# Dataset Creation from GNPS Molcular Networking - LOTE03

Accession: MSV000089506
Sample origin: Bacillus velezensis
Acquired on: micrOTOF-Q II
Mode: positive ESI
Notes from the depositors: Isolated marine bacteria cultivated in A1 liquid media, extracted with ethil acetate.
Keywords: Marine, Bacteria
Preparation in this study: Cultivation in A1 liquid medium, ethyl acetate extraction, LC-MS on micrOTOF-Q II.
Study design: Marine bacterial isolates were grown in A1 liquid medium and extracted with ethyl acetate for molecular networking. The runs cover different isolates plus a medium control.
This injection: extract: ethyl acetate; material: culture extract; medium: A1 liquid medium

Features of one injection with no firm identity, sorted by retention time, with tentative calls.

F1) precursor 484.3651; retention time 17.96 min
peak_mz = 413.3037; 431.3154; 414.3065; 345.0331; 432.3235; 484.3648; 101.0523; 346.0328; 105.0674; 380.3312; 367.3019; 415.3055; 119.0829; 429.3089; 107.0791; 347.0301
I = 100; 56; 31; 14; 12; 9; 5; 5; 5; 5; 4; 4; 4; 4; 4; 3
Fragments: 431.3154 C27H43O4+, 413.3037 C27H41O3+, 367.3019 C26H39O+. [M+NH4]+ of C27H46O6; probably CC(CCCC(CO)C(=O)O)C1CCC2C3C(O)CC4CC(O)CCC4(C)C3CC(O)C12C or a near isomer. (p = 0.81).
Chance of each structure for C27H46O6 [M+NH4]+: CC(CCC(O)C(C)C(=O)O)C1CCC2C3C(O)CC4CC(O)CCC4(C)C3CC(O)C12C, p=29%; CC(CCCC(C)(O)C(=O)O)C1CCC2C3C(O)CC4CC(O)CCC4(C)C3CC(O)C12C, p=9%; CC(CC(O)CC(C)C1CCC2C3C(O)CC4CC(O)CCC4(C)C3CC(O)C12C)C(=O)O, p=8%; CC(CCCC(C)C1CCC2C3C(O)C(O)C4CC(O)CCC4(C)C3CC(O)C12C)C(=O)O, p=7%; CC(CCCC(CO)C(=O)O)C1CCC2C3C(O)CC4CC(O)CCC4(C)C3CC(O)C12C, p=5%; not listed, p=42%

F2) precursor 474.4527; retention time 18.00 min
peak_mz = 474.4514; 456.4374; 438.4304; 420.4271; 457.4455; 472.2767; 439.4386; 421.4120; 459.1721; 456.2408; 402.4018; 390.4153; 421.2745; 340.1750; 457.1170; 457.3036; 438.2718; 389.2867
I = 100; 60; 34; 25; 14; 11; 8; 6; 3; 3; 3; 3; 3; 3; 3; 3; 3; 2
Losses from the precursor: 2 H2O to 438.4304. Tentative composition C28H60NO4+.

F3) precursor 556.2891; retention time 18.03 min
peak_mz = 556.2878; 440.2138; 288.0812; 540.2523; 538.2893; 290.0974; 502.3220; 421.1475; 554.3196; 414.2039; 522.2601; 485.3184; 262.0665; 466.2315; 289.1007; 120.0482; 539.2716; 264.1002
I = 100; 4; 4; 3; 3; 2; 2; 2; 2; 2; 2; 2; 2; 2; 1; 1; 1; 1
No confident formula. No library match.

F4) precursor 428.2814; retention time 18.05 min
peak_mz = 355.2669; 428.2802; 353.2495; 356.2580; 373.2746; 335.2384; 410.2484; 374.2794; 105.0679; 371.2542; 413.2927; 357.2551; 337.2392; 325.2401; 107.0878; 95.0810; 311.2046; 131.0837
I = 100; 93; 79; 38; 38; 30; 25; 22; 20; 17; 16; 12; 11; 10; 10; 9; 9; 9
Losses from the precursor: C2H5NO2 to 353.2495. Assigned ions: 373.2746 C24H37O3+, 356.2580 C23H34NO2+, 353.2495 C24H33O2+. Tentative composition C26H38NO4+. (p = 0.61)

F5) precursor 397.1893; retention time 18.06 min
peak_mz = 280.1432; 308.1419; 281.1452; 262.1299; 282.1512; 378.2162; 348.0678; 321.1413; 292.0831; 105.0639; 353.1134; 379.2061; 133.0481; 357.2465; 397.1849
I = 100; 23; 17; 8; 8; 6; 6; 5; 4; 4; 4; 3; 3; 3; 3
Tentatively CC(C)CC(NC(=O)c1cc2c(cn1)[nH]c1ccccc12)C(=O)NC(C)C(=O)O or a related isomer (C21H24N4O4, [M+H]+). Likely class: Carboxylic acids and derivatives. (p = 0.51).
Chance of each structure for C21H24N4O4 [M+H]+: CC(C)CC(NC(=O)c1cc2c(cn1)[nH]c1ccccc12)C(=O)NC(C)C(=O)O, p=17%; CCC(C)C(NC(=O)c1cc2c(cn1)[nH]c1ccccc12)C(=O)NC(C)C(=O)O, p=11%; not listed, p=72%

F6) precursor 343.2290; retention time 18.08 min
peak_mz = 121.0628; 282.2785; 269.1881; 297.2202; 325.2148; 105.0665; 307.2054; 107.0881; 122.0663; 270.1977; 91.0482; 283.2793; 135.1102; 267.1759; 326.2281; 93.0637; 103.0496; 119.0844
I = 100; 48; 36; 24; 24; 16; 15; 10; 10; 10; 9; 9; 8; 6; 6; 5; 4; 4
Losses from the precursor: 2 H2O to 307.2054. Likely formula C22H30O3 ([M+H]+, ion C22H31O3+). Some main peaks are unassigned, so the spectrum may be mixed.

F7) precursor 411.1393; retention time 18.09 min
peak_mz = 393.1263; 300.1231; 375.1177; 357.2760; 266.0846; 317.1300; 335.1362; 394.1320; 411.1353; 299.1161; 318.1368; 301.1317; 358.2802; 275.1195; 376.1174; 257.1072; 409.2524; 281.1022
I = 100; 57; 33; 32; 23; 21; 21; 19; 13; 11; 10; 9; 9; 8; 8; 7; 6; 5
Losses from the precursor: H2O to 393.1263, 2 H2O to 375.1177. Tentative formulas, best first: C19H21F2N2O6+ (86% of fragment height). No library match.

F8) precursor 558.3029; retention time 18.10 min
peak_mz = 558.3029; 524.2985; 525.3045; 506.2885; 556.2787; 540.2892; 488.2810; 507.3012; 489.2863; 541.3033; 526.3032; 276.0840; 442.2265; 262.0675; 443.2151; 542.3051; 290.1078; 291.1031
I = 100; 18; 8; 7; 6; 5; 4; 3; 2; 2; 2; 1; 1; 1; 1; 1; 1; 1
Losses from the precursor: H2O to 540.2892. Tentative formulas, best first: C28H49NO6PS+ (88% of fragment height); C22H50NNaO11P+ (88% of fragment height). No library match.
